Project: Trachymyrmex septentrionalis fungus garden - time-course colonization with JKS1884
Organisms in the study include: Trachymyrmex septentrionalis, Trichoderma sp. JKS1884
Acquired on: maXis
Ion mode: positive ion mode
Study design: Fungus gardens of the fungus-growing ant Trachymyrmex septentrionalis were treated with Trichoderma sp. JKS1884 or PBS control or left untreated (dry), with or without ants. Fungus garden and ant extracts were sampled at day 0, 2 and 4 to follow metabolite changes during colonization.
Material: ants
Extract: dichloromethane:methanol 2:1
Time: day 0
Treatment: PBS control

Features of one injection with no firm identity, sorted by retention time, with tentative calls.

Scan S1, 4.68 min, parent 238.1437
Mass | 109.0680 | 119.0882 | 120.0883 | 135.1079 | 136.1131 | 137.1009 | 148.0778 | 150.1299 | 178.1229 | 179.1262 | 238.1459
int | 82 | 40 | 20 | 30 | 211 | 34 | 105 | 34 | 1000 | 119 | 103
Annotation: C13H20NO3+; most likely C13H19NO3 as [M+H]+. No structure assigned. This scan alone may not settle the call.
Fragment ions: m/z 136.1131 C9H14N+ | m/z 178.1229 C11H16NO+ (C2H4O2 lost) | m/z 238.1459 C13H20NO3+ (precursor)

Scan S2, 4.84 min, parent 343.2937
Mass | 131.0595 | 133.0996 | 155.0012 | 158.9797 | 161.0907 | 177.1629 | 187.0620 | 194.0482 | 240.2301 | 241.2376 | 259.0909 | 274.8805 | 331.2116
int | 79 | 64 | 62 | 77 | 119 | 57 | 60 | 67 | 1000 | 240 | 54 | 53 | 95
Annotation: Ion formula probably C19H39N2O3+.

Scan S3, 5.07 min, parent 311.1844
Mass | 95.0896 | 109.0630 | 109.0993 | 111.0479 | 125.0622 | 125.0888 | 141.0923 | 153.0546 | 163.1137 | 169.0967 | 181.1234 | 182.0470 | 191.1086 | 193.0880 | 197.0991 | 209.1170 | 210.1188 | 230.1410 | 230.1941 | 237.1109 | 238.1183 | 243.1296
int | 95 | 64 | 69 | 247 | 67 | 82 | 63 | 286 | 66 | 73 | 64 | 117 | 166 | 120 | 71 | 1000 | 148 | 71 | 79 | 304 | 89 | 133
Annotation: Ion formula probably C17H27O5+. This spectrum alone may not be enough to confirm it.
Fragment ions: m/z 141.0923 C8H13O2+ | m/z 153.0546 C8H9O3+ | m/z 181.1234 C11H17O2+ | m/z 191.1086 C12H15O2+ | m/z 193.0880 C11H13O3+ | m/z 209.1170 C12H17O3+

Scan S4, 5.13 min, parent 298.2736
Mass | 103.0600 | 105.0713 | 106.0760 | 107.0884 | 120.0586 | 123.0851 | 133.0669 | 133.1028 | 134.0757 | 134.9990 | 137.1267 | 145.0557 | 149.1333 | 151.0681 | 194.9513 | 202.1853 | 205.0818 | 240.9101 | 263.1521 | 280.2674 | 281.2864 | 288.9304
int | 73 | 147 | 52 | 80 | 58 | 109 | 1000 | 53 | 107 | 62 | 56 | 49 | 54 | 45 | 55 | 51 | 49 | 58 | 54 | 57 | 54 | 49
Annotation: Ion formula C18H36NO2+; adduct and structure open. Some main peaks are unassigned, so the spectrum may be mixed.

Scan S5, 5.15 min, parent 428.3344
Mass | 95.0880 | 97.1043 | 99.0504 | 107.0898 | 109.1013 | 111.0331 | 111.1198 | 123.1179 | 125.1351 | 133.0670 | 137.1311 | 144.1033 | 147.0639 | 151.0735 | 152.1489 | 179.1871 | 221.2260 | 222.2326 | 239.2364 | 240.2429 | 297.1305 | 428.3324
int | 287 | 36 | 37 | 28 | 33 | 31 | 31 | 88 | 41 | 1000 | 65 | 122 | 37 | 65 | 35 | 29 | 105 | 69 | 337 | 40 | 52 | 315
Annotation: Low-mass fragments fit 144.1033 C7H14NO2+, 123.1179 C9H15+.

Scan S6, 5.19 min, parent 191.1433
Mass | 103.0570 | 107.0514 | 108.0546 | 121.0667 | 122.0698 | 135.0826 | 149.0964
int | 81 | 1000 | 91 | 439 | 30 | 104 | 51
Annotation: Ion formula probably C13H19O+. This spectrum alone may not be enough to confirm it. Some main peaks are unassigned, so the spectrum may be mixed.

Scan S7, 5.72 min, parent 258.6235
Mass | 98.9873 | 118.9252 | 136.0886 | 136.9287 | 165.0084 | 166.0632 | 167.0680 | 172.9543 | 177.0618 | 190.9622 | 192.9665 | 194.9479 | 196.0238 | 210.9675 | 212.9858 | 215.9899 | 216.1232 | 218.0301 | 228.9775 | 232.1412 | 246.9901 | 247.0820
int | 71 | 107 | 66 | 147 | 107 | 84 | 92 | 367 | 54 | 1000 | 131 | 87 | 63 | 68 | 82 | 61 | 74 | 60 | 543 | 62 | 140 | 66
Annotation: Reads as inorganic or metal-containing ion.

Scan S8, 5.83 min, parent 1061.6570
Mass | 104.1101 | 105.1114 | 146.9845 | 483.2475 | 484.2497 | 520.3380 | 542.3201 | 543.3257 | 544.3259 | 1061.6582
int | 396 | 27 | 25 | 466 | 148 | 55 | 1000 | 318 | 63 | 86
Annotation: Ion formula probably C52H100N2NaO14P2+. Some main peaks are unassigned, so the spectrum may be mixed.

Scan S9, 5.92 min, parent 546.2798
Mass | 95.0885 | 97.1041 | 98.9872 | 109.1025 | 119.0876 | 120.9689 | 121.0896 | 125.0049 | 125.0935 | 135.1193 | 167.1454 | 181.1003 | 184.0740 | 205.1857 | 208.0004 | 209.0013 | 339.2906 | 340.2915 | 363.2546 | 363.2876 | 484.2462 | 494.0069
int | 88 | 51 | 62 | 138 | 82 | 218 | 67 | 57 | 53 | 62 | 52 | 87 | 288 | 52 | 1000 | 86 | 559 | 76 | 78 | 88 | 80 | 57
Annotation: Tentatively the lipid PS O-18:1 (C24H46NO9P, [M+Na]+).
Fragment ions: m/z 109.1025 C8H13+ | m/z 120.9689 C2H2O4P+ | m/z 125.0935 C6H14NaO+ | m/z 363.2876 C21H40NaO3+

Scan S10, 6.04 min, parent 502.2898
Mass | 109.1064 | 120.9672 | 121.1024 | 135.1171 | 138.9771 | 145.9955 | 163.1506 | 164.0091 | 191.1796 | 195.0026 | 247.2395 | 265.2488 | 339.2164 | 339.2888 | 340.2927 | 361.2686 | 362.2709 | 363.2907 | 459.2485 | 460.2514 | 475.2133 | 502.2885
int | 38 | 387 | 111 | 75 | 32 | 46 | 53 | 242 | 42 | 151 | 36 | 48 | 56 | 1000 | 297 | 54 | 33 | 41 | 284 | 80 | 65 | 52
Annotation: C23H46NNaO7P+; most likely C23H46NO7P as [M+Na]+. No structure assigned.
Fragment ions: m/z 121.1024 C9H13+ | m/z 135.1171 C10H15+ | m/z 164.0091 C2H8NNaO4P+ | m/z 191.1796 C14H23+ | m/z 195.0026 C3H9NaO6P+ | m/z 363.2907 C21H40NaO3+ | m/z 459.2485 C21H41NaO7P+ (C2H5N lost) | m/z 502.2885 C23H46NNaO7P+ (precursor)

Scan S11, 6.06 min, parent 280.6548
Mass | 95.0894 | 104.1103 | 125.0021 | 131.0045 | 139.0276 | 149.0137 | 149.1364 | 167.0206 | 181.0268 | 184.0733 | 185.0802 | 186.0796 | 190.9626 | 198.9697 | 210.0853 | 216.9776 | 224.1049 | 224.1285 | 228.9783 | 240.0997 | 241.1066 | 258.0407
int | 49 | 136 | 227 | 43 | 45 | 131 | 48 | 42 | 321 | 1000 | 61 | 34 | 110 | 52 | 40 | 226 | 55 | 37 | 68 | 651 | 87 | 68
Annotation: Reads as inorganic or metal-containing ion. This scan alone may not settle the call.

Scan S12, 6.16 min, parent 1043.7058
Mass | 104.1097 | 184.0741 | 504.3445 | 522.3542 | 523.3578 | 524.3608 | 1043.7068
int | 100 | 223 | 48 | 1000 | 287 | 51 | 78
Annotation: Ion formula C52H105N2O14P2+; adduct and structure open. Some main peaks are unassigned, so the spectrum may be mixed.

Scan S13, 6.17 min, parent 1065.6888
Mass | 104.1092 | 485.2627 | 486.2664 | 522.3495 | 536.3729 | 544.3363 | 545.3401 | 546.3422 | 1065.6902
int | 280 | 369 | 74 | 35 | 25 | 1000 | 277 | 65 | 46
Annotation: Ion formula C52H104N2NaO14P2+; adduct and structure open. Some main peaks are unassigned, so the spectrum may be mixed.

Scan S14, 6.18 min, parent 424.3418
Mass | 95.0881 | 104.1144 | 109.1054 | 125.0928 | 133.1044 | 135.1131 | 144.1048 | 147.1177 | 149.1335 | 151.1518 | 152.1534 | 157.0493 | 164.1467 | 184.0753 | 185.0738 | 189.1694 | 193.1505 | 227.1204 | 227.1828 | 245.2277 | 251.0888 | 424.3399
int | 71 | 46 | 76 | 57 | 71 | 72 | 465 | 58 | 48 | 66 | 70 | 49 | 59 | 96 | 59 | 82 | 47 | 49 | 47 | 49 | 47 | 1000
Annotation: Low-mass fragments fit 149.1335 C11H17+, 147.1177 C11H15+, 135.1131 C5H15N2O2+.

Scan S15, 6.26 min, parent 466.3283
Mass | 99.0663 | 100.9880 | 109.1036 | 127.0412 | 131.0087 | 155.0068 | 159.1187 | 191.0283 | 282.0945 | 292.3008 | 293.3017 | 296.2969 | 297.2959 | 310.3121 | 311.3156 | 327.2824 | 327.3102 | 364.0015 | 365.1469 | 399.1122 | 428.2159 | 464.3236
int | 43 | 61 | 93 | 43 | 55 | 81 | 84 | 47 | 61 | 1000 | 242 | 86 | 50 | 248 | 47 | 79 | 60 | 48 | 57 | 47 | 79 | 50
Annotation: Likely the lipid LPE O-18:1 (C23H48NO6P, [M+H]+).
Fragment ions: m/z 159.1187 C12H15+ | m/z 292.3008 C20H38N+ | m/z 296.2969 C19H38NO+ | m/z 310.3121 C20H40NO+

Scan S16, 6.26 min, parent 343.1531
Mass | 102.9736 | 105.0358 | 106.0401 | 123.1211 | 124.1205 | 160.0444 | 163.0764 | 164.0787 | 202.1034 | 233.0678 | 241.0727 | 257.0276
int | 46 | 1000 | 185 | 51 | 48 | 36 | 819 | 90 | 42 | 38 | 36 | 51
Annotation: Ion formula C20H23O5+; adduct and structure open. This scan alone may not settle the call.

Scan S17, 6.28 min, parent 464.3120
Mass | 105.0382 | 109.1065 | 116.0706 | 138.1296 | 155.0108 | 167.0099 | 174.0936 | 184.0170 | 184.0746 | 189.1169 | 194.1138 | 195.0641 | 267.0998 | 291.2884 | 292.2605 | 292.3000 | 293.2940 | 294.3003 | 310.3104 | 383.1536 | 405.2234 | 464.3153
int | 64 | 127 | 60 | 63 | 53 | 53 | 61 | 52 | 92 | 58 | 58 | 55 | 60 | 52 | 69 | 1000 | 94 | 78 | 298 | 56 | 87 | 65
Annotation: Likely the lipid LPE O-18:2 (C23H46NO6P, [M+H]+).
Fragment ions: m/z 116.0706 C5H10NO2+ | m/z 155.0108 C3H8O5P+ | m/z 184.0170 C7H7NO3P+ | m/z 184.0746 C5H15NO4P+ | m/z 267.0998 C10H20O6P+ | m/z 292.3000 C20H38N+ | m/z 310.3104 C20H40NO+ | m/z 464.3153 C23H47NO6P+ (precursor)

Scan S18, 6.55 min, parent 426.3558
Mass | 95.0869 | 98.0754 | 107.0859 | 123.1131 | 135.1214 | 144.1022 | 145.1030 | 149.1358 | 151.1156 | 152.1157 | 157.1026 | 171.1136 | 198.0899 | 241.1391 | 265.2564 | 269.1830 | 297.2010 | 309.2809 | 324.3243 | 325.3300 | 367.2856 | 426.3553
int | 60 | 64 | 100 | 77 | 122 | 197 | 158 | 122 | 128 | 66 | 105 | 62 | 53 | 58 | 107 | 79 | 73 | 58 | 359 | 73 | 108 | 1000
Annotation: Precursor loses C3H9N to 367.2856. Low-mass fragments fit 157.1026 C12H13+, 145.1030 C11H13+, 107.0859 C8H11+, 95.0869 C7H11+.

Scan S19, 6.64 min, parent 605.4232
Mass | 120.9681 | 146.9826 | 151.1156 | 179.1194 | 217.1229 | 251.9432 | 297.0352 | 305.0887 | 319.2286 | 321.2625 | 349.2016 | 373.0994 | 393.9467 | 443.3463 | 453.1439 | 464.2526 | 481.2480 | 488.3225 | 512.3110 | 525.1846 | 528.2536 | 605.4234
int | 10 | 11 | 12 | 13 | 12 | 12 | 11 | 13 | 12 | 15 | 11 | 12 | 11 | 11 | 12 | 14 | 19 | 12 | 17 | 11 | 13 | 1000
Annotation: Ion formula probably C30H62NaO10+. This ion alone may not settle the call.

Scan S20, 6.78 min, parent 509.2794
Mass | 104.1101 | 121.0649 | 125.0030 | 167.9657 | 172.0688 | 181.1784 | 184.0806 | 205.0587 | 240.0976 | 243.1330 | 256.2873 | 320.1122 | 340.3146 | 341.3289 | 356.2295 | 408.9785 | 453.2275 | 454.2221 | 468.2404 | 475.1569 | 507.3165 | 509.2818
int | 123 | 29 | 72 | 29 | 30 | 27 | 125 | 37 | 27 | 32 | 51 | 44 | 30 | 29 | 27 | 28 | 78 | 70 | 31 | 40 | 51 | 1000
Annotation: Ion formula probably C31H42O4P+. This scan alone may not settle the call.

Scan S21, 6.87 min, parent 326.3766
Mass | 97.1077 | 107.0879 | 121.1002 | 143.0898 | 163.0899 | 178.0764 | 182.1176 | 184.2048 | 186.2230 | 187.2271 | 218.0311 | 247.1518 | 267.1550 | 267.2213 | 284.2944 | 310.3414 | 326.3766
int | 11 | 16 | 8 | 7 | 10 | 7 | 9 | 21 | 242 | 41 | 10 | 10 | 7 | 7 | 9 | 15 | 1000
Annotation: Formula candidates: C22H48N+, score 0.09.

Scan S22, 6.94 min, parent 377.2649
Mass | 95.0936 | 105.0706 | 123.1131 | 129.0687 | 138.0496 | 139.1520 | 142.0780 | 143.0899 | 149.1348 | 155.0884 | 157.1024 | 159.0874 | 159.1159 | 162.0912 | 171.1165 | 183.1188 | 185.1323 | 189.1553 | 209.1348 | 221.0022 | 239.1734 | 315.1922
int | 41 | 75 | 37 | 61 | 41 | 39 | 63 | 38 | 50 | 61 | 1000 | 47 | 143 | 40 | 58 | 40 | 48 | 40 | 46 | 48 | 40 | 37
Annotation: Likely the lipid MG 18:2 (C21H38O4, [M+Na]+). This ion alone may not settle the call.
Fragment ions: m/z 105.0706 C8H9+ | m/z 157.1024 C12H13+ | m/z 183.1188 C14H15+
